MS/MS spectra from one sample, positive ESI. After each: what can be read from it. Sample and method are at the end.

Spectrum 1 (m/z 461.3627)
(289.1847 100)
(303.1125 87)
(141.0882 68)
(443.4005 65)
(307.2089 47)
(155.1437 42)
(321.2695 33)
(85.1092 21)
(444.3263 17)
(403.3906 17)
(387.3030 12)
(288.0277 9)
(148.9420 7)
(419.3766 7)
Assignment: The ion is C29H49O4+. This scan alone may not settle the call. Much of the strong signal is not assigned to this ion. RT = 81.9 min

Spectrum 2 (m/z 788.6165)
(184.0241 100) = C7H6NO5+
(603.6898 30)
(770.7861 18)
(771.6335 16)
(769.7792 9)
(728.7219 6)
(184.9133 6)
Assignment: Tentatively the lipid PC 36:1 (C44H86NO8P, [M+H]+). (p = 0.58). RT = 82.2 min

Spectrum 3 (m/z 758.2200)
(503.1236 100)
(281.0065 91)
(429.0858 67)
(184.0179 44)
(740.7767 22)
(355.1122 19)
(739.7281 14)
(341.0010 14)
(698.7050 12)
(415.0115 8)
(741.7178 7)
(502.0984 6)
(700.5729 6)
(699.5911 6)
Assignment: Reads as siloxane background ion. This scan alone may not settle the call. (p = 0.93). RT = 83.9 min

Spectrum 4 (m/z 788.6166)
(184.0271 100) = C8H9O3P+•
(603.6342 34)
(770.8237 28)
(728.9760 9)
(771.7684 8)
(745.7255 8)
(185.0890 6)
(728.0594 5)
(647.7626 5)
(730.8351 5)
Assignment: Tentatively the lipid PC 36:1 (C44H86NO8P, [M+H]+). (p = 0.58). RT = 83.3 min

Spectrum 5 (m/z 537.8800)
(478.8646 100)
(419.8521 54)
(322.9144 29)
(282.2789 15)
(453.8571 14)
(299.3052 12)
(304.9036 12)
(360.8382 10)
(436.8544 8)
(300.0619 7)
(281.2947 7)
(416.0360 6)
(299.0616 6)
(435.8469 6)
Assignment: Reads as inorganic or metal-containing ion. (p = 0.80). RT = 83.1 min

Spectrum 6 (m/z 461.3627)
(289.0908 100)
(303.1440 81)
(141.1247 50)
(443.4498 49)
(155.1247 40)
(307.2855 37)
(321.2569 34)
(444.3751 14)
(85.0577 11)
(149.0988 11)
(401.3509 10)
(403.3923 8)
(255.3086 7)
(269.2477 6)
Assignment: Tentative composition C29H49O4+. This scan alone may not settle the call. Much of the strong signal is not assigned to this ion. RT = 84.1 min

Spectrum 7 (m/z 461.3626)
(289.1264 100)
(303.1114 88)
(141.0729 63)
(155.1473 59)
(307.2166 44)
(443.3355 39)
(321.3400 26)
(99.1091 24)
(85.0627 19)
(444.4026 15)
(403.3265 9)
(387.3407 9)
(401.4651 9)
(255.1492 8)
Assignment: Tentative composition C29H49O4+. This scan alone may not settle the call. Much of the strong signal is not assigned to this ion. RT = 83.0 min

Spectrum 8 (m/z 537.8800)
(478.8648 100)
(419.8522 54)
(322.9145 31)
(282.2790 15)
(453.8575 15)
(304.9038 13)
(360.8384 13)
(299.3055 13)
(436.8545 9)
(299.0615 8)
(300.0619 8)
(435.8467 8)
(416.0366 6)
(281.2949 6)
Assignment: Reads as inorganic or metal-containing ion. (p = 0.80). RT = 82.0 min

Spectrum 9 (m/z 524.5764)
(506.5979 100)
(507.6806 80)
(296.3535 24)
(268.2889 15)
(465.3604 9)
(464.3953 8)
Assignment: Tentative composition C35H74NO+. RT = 84.0 min

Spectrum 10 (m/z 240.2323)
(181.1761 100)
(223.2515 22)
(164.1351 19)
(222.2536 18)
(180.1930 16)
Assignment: Tentative composition C15H30NO+. This scan alone may not settle the call. Much of the strong signal is not assigned to this ion. RT = 83.1 min

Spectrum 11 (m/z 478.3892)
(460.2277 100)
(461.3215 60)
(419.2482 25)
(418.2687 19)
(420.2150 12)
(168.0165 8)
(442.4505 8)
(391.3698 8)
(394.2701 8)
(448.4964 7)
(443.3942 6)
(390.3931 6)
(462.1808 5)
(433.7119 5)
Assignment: Tentative composition C29H52NO4+. This scan alone may not settle the call. Much of the strong signal is not assigned to this ion. RT = 84.1 min

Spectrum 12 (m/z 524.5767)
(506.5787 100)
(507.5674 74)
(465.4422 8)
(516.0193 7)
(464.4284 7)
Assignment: Tentative composition C35H74NO+. RT = 82.9 min

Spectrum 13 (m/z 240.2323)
(240.2318 100) = precursor
(181.1697 12)
(100.1121 11) = C6H14N+
(141.1272 1) = C9H17O+ loss of C6H13N
(164.1433 1)
(100.0759 1) = C5H10NO+
(123.1169 1) = C9H15+
(223.1800 1)
Assignment: Tentative composition C15H30NO+. (p = 0.64). RT = 82.0 min

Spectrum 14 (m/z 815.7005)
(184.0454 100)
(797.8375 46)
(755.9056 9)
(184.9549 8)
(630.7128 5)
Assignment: Tentative composition C47H96N2O6P+. RT = 82.8 min

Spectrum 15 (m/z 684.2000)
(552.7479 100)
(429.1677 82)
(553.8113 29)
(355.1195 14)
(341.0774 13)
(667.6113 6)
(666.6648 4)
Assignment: Reads as siloxane background ion. This scan alone may not settle the call. (p = 0.93). RT = 82.9 min

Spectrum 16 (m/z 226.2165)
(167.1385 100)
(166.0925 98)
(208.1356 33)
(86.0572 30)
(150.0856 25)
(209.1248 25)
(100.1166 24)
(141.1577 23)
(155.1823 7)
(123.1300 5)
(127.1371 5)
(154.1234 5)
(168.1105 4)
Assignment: Tentative composition C14H28NO+. Another ion of the same compound would help confirm this. Much of the strong signal is not assigned to this ion. RT = 82.2 min

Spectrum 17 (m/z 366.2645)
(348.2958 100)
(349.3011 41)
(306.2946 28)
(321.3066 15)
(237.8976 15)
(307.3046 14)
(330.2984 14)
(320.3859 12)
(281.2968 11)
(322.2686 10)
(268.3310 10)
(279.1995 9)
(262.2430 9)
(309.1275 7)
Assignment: Tentative composition C21H36NO4+. This scan alone may not settle the call. Much of the strong signal is not assigned to this ion. RT = 82.3 min

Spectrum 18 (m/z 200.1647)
(158.1173 100) = C8H16NO2+ loss of C3H6
(116.1069 84) = C6H14NO+ loss of C5H8O
(200.1643 37) = precursor
(139.1228 37)
(140.1261 21)
(98.0964 14) = C6H12N+
(140.1066 10) = C8H14NO+ loss of C3H8O
Assignment: Likely formula C11H21NO2 ([M+H]+, ion C11H22NO2+). (p = 0.74). RT = 83.7 min

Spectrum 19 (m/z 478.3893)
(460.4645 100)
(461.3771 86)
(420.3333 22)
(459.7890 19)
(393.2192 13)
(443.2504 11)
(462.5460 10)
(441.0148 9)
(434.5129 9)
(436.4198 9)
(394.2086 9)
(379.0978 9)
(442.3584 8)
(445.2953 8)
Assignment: Tentative composition C29H52NO4+. This scan alone may not settle the call. Much of the strong signal is not assigned to this ion. RT = 83.0 min

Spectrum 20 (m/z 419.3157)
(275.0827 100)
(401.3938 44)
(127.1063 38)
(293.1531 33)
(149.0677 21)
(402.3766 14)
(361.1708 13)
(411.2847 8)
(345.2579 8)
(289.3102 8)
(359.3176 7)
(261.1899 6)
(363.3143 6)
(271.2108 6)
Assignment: Tentative composition C26H43O4+. This scan alone may not settle the call. Much of the strong signal is not assigned to this ion. RT = 81.9 min

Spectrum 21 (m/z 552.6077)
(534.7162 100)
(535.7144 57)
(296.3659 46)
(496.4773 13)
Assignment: Tentative composition C37H78NO+. This scan alone may not settle the call. RT = 83.8 min

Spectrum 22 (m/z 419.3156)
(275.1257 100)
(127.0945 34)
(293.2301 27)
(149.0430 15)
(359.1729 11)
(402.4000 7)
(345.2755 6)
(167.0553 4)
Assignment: Tentative composition C26H43O4+. This scan alone may not settle the call. Much of the strong signal is not assigned to this ion. RT = 83.0 min

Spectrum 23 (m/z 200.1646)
(158.1174 100) = C8H16NO2+ loss of C3H6
(116.1070 81) = C6H14NO+ loss of C5H8O
(200.1644 36) = precursor
(139.1229 32)
(140.1262 20)
(98.0964 14) = C6H12N+
(140.1067 10) = C8H14NO+ loss of C3H8O
Assignment: Likely formula C11H21NO2 ([M+H]+, ion C11H22NO2+). (p = 0.74). RT = 82.6 min

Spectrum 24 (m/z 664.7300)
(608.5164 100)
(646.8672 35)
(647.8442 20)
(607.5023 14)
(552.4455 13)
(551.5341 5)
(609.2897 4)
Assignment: Reads as inorganic or metal-containing ion. (p = 0.80). RT = 82.2 min

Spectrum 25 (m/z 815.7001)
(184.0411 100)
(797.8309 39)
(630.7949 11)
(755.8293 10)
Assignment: Tentative composition C47H96N2O6P+. RT = 84.0 min

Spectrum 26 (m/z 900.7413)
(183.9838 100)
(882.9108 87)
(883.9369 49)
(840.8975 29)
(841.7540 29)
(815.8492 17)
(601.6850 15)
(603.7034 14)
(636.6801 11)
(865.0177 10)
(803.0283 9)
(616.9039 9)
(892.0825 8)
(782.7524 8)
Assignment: Tentative composition C52H103NO8P+. This scan alone may not settle the call. RT = 84.0 min

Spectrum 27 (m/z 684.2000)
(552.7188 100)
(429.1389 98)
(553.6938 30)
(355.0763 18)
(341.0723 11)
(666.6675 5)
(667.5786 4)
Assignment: Reads as siloxane background ion. This scan alone may not settle the call. (p = 0.91). RT = 84.0 min

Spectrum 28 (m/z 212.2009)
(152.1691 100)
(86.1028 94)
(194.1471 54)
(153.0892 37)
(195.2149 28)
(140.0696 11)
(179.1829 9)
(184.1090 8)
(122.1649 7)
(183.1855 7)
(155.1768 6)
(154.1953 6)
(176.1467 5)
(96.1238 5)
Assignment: Tentative composition C13H26NO+. Much of the strong signal is not assigned to this ion. RT = 83.6 min

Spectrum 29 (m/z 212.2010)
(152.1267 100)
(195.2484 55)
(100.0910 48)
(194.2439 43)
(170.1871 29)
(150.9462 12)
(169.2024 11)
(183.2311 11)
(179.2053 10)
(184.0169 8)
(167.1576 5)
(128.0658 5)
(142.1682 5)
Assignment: Tentative composition C13H26NO+. This scan alone may not settle the call. Much of the strong signal is not assigned to this ion. RT = 82.5 min

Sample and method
Sample origin: Homo sapiens
Instrument: LTQ Orbitrap Velos
Preparation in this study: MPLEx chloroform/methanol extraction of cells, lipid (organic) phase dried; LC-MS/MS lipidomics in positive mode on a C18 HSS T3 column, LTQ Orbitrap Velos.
Sample metadata: method: lipidomics LC-MS/MS, HSST3 column, positive mode; time: 48 h; treatment: mock infection (control); material: primary lung fibroblasts
Data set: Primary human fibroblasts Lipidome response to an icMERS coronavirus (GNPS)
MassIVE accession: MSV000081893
